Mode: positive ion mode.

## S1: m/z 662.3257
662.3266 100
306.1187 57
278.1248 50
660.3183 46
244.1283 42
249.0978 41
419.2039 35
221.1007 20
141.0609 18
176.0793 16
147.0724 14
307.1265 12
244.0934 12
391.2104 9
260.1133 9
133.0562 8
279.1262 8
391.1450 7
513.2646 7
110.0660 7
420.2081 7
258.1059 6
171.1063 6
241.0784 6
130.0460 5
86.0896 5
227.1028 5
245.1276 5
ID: Likely formula C27H45N7O12 ([M+H]+, ion C27H46N7O12+). The selected precursor is its M+2 isotope peak. Confidence 0.78. It comes off at 1.9 min.

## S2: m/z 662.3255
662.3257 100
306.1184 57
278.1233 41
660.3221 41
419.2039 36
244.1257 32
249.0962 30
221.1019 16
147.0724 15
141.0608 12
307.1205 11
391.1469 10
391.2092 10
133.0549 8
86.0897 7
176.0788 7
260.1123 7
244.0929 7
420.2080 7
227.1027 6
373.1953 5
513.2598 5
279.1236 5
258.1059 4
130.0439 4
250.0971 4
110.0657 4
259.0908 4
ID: Likely formula C27H45N7O12 ([M+H]+, ion C27H46N7O12+). The selected precursor is its M+2 isotope peak. Confidence 0.78. It comes off at 1.9 min.

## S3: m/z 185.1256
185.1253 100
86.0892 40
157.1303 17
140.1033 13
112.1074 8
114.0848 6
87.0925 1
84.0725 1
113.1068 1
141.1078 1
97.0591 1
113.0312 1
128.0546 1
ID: Precursor loses CO to 157.1303, CH3NO to 140.1033. It comes off at 1.9 min.

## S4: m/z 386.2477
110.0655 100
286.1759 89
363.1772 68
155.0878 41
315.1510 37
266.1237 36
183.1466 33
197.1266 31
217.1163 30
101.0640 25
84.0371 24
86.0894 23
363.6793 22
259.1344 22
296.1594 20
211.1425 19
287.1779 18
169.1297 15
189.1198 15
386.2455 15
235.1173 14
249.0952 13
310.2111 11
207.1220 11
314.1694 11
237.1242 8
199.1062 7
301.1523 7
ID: Ion formula probably C18H33N4O5+. The selected precursor is its M+1 isotope peak. It comes off at 1.9 min.

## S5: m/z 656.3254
656.3256 100 precursor
157.0936 17
244.1275 13 C10H18N3O4+
524.2757 12
472.2413 10
133.0564 9
227.1017 8
185.0871 8
86.0887 7
324.1544 7
278.1262 6
167.0774 6
213.1221 5 C10H17N2O3+
195.1098 5
147.0718 5
171.1097 5
213.0850 5
569.2913 5 C25H41N6O9+ (C3H5NO2 lost)
306.1201 5
391.1486 5 C19H23N2O7+
411.1870 5
176.0779 4
513.2715 4
525.2639 4
249.0975 4
244.0937 4
413.2048 4
221.1010 4
ID: Ion formula probably C28H46N7O11+. This scan alone may not settle the call. Confidence 0.71. It comes off at 1.9 min.
Possible structures for C28H45N7O11 [M+H]+ (probability): CCC(C)C(NC(=O)C(CCC(=O)O)NC(=O)C1CCCN1C(=O)C1CCCN1C(=O)C(N)CO)C(=O)NC(CC(N)=O)C(=O)O (0.11) | other (0.89)

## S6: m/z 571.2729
187.1049 100
314.1714 39
367.1600 38
288.1908 32 C13H26N3O4+
217.1170 30 C9H17N2O4+
213.1210 29 C8H15N5O2+•
110.0656 27
286.1028 25 C11H16N3O6+
185.0516 23
155.0890 22
385.1731 22
331.1607 21
419.7183 20
268.0905 20
245.1244 19 C9H17N4O4+
428.2146 18
86.0895 16
357.1758 14
363.1747 14
266.1215 14 C10H20NO7+
235.1158 14
120.0747 12
216.1186 10
468.2428 10 C21H34N5O7+
240.0957 10
188.1088 10
249.0965 8
175.1015 7
ID: Likely formula C24H38N6O10 ([M+H]+, ion C24H39N6O10+). This scan alone may not settle the call. Confidence 0.76. It comes off at 1.8 min.

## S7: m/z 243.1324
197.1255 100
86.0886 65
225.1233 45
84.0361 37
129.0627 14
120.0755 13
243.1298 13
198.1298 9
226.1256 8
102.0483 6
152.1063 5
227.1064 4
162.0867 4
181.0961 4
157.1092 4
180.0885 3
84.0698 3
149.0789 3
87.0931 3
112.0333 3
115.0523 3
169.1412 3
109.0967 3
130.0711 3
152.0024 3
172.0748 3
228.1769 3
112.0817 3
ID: Ion formula C11H19N2O4+; adduct and structure open. This scan alone may not settle the call. It comes off at 1.8 min.

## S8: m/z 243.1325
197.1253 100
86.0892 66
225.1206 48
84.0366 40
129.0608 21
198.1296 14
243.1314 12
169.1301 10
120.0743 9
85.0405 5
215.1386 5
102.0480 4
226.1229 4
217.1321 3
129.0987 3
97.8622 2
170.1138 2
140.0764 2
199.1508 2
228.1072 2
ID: Ion formula C11H19N2O4+; adduct and structure open. This scan alone may not settle the call. It comes off at 1.8 min.

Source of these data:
Organism listed for the study: Homo sapiens
Acquired on: maXis
Strain: Rhodococcus erythropolis SK121
Medium: tryptic soy broth
Extract: SPE, 100% methanol elution
Setting: aerobic
Material: culture supernatant
Method: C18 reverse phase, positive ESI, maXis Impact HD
Data set: HMP cultures full set
MassIVE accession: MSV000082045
